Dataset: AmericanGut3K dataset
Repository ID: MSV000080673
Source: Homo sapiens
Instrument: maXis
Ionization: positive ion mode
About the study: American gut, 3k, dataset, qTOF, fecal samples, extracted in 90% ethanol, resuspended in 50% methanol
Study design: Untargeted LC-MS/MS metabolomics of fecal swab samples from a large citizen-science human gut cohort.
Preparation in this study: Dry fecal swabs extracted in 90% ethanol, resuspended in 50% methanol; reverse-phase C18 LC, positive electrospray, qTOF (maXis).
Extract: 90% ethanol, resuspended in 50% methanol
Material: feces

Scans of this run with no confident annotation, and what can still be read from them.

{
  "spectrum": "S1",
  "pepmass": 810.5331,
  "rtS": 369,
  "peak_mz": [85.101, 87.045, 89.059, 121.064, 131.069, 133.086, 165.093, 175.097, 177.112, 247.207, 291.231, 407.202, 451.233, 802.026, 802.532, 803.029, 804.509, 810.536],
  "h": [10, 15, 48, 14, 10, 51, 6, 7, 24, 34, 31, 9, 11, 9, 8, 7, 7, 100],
  "assignment": ["C6H13+", "C4H7O2+", "", "C8H9O+", "C6H11O3+", "", "", "C8H15O4+", "", "", "C19H31O2+", "", "C24H35O8+", "", "", "", "", "C44H76NO12+ precursor"]
}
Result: Tentative composition C44H76NO12+. The call may need more than this one scan.
Candidates for C44H72O12 [M+NH4]+, with the chance of each: CCC1CC2CCC(O2)C(C)C(=O)OC(C)CC2CCC(O2)C(C)C(=O)OC(C(C)C)CC2CCC(O2)C(C)C(=O)OC(CC)CC2CCC(O2)C(C)C(=O)O1: 7%; CCC1CC2CCC(O2)C(C)C(=O)OC(C(C)C)CC2CCC(O2)C(C)C(=O)OC(CC)CC2CCC(O2)C(C)C(=O)OC(C)CC2CCC(O2)C(C)C(=O)O1: 7%; Tetranactin, CCC1CC2CCC(O2)C(C)C(=O)OC(CC)CC2CCC(O2)C(C)C(=O)OC(CC)CC2CCC(O2)C(C)C(=O)OC(CC)CC2CCC(O2)C(C)C(=O)O1: 3%; other: 83%

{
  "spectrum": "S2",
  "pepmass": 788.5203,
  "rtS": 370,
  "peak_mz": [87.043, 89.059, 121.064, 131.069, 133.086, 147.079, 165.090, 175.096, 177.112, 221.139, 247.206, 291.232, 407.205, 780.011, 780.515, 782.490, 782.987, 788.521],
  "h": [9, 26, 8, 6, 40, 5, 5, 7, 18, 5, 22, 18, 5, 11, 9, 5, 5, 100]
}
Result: Small ions: 133.086 C6H13O3+, 89.059 C4H9O2+, 87.043 C4H7O2+. Commonly read as 133.086 (polyethylene glycol unit), 89.059 (polyethylene glycol unit), though other structures fit. Formula: undetermined. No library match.

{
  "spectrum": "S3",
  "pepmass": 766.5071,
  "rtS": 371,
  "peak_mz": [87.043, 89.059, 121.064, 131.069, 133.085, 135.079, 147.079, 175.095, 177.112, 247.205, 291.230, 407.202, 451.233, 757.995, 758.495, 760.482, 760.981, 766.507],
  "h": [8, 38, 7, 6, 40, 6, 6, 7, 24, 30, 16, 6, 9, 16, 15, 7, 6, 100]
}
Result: Small ions: 121.064 C8H9O+, 89.059 C4H9O2+. Commonly read as 89.059 (polyethylene glycol unit), though other structures fit. Formula: undetermined. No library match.

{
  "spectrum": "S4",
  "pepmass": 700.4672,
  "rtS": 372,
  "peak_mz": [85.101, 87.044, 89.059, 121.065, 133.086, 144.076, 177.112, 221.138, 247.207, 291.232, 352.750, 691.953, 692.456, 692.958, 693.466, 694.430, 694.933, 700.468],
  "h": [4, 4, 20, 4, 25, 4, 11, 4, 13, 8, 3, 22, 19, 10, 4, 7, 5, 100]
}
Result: Small ions: 144.076 C5H10N3O2+, 133.086 C6H13O3+, 121.065 C8H9O+, 89.059 C4H9O2+, 87.044 C4H7O2+, 85.101 C6H13+. Commonly read as 133.086 (polyethylene glycol unit), 89.059 (polyethylene glycol unit), though other structures fit. Formula: undetermined. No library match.

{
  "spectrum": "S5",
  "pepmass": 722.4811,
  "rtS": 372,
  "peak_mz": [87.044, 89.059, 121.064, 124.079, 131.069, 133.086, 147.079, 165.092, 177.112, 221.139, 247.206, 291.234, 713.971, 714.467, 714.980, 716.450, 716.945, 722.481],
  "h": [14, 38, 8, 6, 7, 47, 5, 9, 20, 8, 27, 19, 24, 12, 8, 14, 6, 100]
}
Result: Small ions: 133.086 C6H13O3+, 89.059 C4H9O2+, 87.044 C4H7O2+. Commonly read as 133.086 (polyethylene glycol unit), 89.059 (polyethylene glycol unit), though other structures fit. Formula: undetermined. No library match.

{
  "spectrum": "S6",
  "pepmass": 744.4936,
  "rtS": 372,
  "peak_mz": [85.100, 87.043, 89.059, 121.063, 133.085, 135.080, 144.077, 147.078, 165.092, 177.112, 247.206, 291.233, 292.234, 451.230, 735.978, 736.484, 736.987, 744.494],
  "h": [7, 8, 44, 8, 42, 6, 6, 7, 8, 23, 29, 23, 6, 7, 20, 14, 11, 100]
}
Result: Small ions: 135.080 C9H11O+, 89.059 C4H9O2+, 87.043 C4H7O2+. Commonly read as 89.059 (polyethylene glycol unit), though other structures fit. Formula: undetermined. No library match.

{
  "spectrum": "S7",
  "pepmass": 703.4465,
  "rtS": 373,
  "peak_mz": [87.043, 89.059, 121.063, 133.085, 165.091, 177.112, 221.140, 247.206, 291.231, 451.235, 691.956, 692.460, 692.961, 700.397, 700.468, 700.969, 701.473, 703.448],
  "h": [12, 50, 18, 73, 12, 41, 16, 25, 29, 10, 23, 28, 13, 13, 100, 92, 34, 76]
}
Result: Small ions: 133.085 C6H13O3+, 89.059 C4H9O2+. Commonly read as 133.085 (polyethylene glycol unit), 89.059 (polyethylene glycol unit), though other structures fit. Formula: undetermined. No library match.

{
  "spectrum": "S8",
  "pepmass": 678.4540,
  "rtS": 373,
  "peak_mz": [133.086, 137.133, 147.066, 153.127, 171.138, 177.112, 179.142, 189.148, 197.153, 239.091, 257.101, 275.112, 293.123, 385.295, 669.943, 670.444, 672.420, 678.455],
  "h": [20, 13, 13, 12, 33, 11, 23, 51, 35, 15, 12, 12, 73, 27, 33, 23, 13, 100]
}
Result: Small ions: 171.138 C10H19O2+, 153.127 C10H17O+, 137.133 C10H17+, 133.086 C6H13O3+. Commonly read as 133.086 (polyethylene glycol unit), though other structures fit. Formula: undetermined. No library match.

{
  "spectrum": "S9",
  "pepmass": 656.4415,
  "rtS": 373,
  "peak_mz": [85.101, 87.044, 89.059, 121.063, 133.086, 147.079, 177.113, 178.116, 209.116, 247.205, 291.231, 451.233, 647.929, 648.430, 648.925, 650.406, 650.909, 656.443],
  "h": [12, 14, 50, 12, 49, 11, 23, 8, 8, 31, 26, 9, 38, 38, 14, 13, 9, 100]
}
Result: Small ions: 133.086 C6H13O3+, 89.059 C4H9O2+, 87.044 C4H7O2+, 85.101 C6H13+. Commonly read as 133.086 (polyethylene glycol unit), 89.059 (polyethylene glycol unit), though other structures fit. Formula: undetermined. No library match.

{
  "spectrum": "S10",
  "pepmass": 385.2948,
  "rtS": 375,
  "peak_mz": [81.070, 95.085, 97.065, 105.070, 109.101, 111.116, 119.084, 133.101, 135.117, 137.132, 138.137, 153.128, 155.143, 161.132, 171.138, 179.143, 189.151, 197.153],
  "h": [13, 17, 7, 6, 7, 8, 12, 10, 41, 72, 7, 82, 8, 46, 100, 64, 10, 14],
  "assignment": ["C6H9+", "C7H11+", "C6H9O+", "C8H9+", "C8H13+", "C8H15+", "C9H11+", "C10H13+", "C10H15+", "C10H17+", "", "C10H17O+", "C10H19O+", "C12H17+", "C10H19O2+", "C12H19O+", "", "C12H21O2+"]
}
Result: Tentative composition C22H41O5+.

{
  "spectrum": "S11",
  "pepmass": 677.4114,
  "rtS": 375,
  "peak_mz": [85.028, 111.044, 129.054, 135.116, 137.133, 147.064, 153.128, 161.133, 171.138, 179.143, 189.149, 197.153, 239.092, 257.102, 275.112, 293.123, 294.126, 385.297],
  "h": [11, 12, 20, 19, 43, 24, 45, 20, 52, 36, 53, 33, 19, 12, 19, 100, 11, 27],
  "assignment": ["C4H5O2+", "C6H7O2+", "C6H9O3+", "C10H15+", "C10H17+", "C6H11O4+", "C10H17O+", "C12H17+", "C10H19O2+", "C12H19O+", "", "C12H21O2+", "C12H15O5+", "C12H17O6+", "C12H19O7+", "C12H21O8+", "", ""]
}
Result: Ion C34H61O13+, likely [M+H]+ of C34H60O13; structure open.
Candidates for C34H60O13 [M+H]+, with the chance of each: CCCCCCCC=CC(CC(=O)O)OC(=O)CC(CCCCCCC)OC1OC(C)C(O)C(O)C1OC1OC(C)C(O)C(O)C1O (in silico): 10%; CCCCCC=CCCC(CC(=O)OC(CCCCCCC)CC(=O)O)OC1OC(C)C(O)C(O)C1OC1OC(C)C(O)C(O)C1O: 3%; other: 87%

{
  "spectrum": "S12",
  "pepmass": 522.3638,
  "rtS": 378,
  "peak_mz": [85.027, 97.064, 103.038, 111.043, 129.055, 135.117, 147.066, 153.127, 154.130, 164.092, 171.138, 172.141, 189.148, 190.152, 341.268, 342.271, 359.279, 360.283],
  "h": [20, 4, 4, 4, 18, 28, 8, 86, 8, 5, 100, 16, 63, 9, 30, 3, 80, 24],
  "assignment": ["C4H5O2+", "", "", "", "C6H9O3+", "C10H15+", "", "C10H17O+", "", "C6H14NO4+", "C10H19O2+", "", "C10H21O3+", "", "C20H37O4+", "", "C20H39O5+", ""]
}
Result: Ion C26H52NO9+, likely [M+NH4]+ of C26H48O9; structure open.
Candidates for C26H48O9 [M+NH4]+, with the chance of each: Rha-C10-C10, CCCCCCCC(CC(=O)O)OC(=O)CC(CCCCCCC)OC1OC(C)C(O)C(O)C1O: 30%; other: 70%

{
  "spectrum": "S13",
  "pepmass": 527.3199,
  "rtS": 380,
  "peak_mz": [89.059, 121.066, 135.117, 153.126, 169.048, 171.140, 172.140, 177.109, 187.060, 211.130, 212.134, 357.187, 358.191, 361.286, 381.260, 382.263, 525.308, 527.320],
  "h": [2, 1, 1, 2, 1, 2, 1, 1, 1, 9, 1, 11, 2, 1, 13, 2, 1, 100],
  "assignment": ["C4H9O2+", "", "C10H15+", "C10H17O+", "C6H10NaO4+", "", "", "", "C8H11O5+", "C10H20NaO3+", "", "C16H30NaO7+", "", "", "C20H38NaO5+", "", "", "C26H48NaO9+ precursor"]
}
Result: Likely Rha-C10-C10, CCCCCCCC(CC(=O)O)OC(=O)CC(CCCCCCC)OC1OC(C)C(O)C(O)C1O or a close isomer (C26H48O9, [M+Na]+). Likely class: Fatty Acyls.
Candidates for C26H48O9 [M+Na]+, with the chance of each: Rha-C10-C10, CCCCCCCC(CC(=O)O)OC(=O)CC(CCCCCCC)OC1OC(C)C(O)C(O)C1O: 79%; other: 21%

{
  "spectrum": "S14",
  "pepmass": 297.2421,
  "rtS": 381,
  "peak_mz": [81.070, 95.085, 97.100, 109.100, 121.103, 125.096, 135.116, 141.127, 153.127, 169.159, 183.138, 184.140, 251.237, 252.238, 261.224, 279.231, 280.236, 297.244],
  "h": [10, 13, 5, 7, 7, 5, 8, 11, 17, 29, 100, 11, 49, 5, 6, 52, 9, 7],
  "assignment": ["C6H9+", "C7H11+", "C7H13+", "C8H13+", "", "C8H13O+", "C10H15+", "C9H17O+", "C10H17O+", "C11H21O+", "C11H19O2+", "", "C17H31O+ (loss of CH2O2)", "", "", "C18H31O2+ (loss of H2O)", "", "C18H33O3+ precursor"]
}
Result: Ion C18H33O3+, likely [M+H]+ of C18H32O3; structure open.

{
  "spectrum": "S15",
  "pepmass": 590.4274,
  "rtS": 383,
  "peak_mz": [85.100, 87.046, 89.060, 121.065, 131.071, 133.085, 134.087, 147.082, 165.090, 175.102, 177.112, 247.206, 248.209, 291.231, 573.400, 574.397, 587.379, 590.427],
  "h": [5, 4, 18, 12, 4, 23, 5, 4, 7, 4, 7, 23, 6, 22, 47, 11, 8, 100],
  "assignment": ["", "", "", "C8H9O+", "C6H11O3+", "", "", "", "C10H13O2+", "", "", "C17H27O+", "", "C19H31O2+", "C31H57O9+ (loss of NH3)", "", "", "C31H60NO9+ precursor"]
}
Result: Tentatively CCCCCCCCCc1ccc(OCCOCCOCCOCCOCCOCCOCCOCCO)cc1 or a related isomer (C31H56O9, [M+NH4]+).
Candidates for C31H56O9 [M+NH4]+, with the chance of each: CCCCCCC(C)(C)c1ccc(OCCOCCOCCOCCOCCOCCOCCOCCO)cc1: 19%; CCCCCCCCCc1ccc(OCCOCCOCCOCCOCCOCCOCCOCCO)cc1: 18%; other: 63%

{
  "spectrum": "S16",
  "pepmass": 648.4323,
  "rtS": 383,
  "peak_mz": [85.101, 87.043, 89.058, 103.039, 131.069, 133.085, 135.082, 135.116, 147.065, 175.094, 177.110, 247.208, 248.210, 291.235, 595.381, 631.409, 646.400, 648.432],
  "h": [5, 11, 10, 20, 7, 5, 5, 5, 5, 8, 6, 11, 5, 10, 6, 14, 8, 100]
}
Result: Tentative composition C33H62NO11+.

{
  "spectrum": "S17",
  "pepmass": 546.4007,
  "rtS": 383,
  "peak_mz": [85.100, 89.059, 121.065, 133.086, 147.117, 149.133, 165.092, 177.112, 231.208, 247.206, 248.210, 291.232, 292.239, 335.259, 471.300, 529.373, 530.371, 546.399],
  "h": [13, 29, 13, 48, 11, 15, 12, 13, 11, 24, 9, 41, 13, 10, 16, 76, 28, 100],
  "assignment": ["C6H13+", "", "C8H9O+", "", "C11H15+", "C11H17+", "", "", "", "C17H27O+", "", "C19H31O2+", "C19H32O2+•", "", "", "C29H53O8+ (loss of NH3)", "", "C29H56NO8+ precursor"]
}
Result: Tentatively CCCCCCCCCc1ccc(OCCOCCOCCOCCOCCOCCOCCO)cc1 or a related isomer (C29H52O8, [M+NH4]+).
Candidates for C29H52O8 [M+NH4]+, with the chance of each: CCCCCCC(C)(C)c1ccc(OCCOCCOCCOCCOCCOCCOCCO)cc1: 21%; CCCCCCCCCc1ccc(OCCOCCOCCOCCOCCOCCOCCO)cc1: 12%; other: 67%

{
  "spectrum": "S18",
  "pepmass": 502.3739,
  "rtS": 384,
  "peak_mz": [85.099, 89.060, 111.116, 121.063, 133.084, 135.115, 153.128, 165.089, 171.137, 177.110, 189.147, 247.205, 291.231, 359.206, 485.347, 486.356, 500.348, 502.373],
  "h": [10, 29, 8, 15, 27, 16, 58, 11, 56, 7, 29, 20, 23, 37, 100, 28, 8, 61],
  "assignment": ["", "", "C8H15+", "", "", "", "C10H17O+", "", "C10H19O2+", "", "", "C17H27O+", "", "C18H31O7+", "C27H49O7+ (loss of NH3)", "", "", "C27H52NO7+ precursor"]
}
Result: Tentative composition C27H52NO7+. This scan alone may not settle the call.
Candidates for C27H48O7 [M+NH4]+, with the chance of each: CCCCCCCCCc1ccc(OCCOCCOCCOCCOCCOCCO)cc1: 35%; CCCCCCCCCc1ccccc1OCCOCCOCCOCCOCCOCCO: 10%; other: 55%

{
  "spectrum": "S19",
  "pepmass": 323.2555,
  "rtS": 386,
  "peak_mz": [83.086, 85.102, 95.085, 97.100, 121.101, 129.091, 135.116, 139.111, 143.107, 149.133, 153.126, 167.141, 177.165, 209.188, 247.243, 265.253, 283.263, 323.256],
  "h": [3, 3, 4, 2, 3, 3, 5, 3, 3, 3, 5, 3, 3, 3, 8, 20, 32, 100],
  "assignment": ["C6H11+", "C6H13+", "C7H11+", "", "C9H13+", "C7H13O2+", "C10H15+", "C9H15O+", "C8H15O2+", "C11H17+", "C10H17O+", "", "", "", "", "C18H33O+ (loss of H3NaO2)", "C18H35O2+ (loss of HNaO)", "C18H36NaO3+ precursor"]
}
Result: Tentative composition C18H36NaO3+.

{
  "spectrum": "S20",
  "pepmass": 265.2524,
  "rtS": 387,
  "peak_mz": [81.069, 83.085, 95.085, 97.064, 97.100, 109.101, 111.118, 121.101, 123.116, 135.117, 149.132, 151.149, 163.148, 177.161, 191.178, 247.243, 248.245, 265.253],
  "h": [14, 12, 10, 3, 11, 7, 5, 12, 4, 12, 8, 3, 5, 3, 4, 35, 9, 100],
  "assignment": ["C6H9+", "C6H11+", "C7H11+", "C6H9O+", "C7H13+", "C8H13+", "", "C9H13+", "C9H15+", "C10H15+", "C11H17+", "C11H19+", "C12H19+", "", "C14H23+ (loss of C4H10O)", "", "", "C18H33O+ precursor"]
}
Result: Ion formula C18H33O+; adduct and structure open.

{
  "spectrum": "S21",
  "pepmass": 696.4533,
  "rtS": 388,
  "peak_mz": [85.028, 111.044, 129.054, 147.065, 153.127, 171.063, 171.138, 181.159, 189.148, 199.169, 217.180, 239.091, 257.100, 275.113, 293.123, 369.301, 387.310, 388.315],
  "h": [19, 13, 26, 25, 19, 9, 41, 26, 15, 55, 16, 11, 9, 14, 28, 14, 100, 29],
  "assignment": ["C4H5O2+", "C6H7O2+", "C6H9O3+", "C6H11O4+", "C10H17O+", "", "C10H19O2+", "C12H21O+", "C10H21O3+", "C12H23O2+", "C12H25O3+", "C12H15O5+", "", "C12H19O7+", "C12H21O8+", "C25H39NO+•", "C22H43O5+", ""]
}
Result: Tentatively CCCCCCCCCC(CC(=O)OC(CCCCCCC)CC(=O)O)OC1OC(C)C(O)C(O)C1OC1OC(C)C(O)C(O)C1O or a related isomer (C34H62O13, [M+NH4]+). Likely class: Fatty Acyls.
Candidates for C34H62O13 [M+NH4]+, with the chance of each: CCCCCCCCCC(CC(=O)OC(CCCCCCC)CC(=O)O)OC1OC(C)C(O)C(O)C1OC1OC(C)C(O)C(O)C1O: 6%; CCCCCCCCCC(CC(=O)O)OC(=O)CC(CCCCCCC)OC1OC(C)C(O)C(O)C1OC1OC(C)C(O)C(O)C1O: 6%; other: 88%

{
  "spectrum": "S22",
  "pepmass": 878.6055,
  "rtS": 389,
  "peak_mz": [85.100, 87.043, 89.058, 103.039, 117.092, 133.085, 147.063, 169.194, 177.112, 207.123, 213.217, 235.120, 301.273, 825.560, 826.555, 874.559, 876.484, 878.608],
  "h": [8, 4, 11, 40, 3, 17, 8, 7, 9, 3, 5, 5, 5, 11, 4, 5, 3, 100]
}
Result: Small ions: 169.194 C12H25+, 103.039 C4H7O3+, 85.100 C6H13+. Formula: undetermined. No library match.

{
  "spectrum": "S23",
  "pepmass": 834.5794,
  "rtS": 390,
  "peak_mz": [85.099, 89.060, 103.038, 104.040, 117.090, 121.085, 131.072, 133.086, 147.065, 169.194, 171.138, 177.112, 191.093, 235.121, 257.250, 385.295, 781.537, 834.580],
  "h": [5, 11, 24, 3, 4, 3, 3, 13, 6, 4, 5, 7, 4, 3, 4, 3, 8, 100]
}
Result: Small ions: 171.138 C10H19O2+, 169.194 C12H25+, 121.085 C5H13O3+, 89.060 C4H9O2+. Commonly read as 89.060 (polyethylene glycol unit), though other structures fit. Formula: undetermined. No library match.

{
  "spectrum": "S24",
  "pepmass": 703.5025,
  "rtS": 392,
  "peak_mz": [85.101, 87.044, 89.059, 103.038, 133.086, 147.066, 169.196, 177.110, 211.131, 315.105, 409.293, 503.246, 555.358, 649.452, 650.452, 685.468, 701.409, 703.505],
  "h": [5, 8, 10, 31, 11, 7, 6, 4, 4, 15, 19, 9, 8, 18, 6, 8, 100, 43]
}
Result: Small ions: 133.086 C6H13O3+, 103.038 C4H7O3+, 89.059 C4H9O2+, 87.044 C4H7O2+. Formula: undetermined. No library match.

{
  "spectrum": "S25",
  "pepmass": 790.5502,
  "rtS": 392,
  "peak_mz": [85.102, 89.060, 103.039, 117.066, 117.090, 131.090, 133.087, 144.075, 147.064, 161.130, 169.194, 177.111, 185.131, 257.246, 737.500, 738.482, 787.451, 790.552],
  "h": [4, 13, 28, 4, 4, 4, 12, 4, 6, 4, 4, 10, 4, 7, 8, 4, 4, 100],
  "assignment": ["C6H13+", "C4H9O2+", "C4H7O3+", "", "", "", "C6H13O3+", "", "C6H11O4+", "", "", "C8H17O4+", "C14H17+", "", "C38H73O13+ (loss of 2 H2O + NH3)", "", "", "C38H80NO15+ precursor"]
}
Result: Ion C38H80NO15+, likely [M+NH4]+ of C38H76O15; structure open. This scan alone may not settle the call.
Candidates for C38H76O15 [M+NH4]+, with the chance of each: CCCCCCCCCCCCOCCOCCOCCOCCOCCOCCOCCOCCOCCOCCOCCOCCOCC(=O)O: 30%; CCCCCCCCCCCCOCCOCCOC(=O)COCCOCCOCCOCCOCCOCCOCCOCCOCCOCCO (in silico): 5%; other: 65%
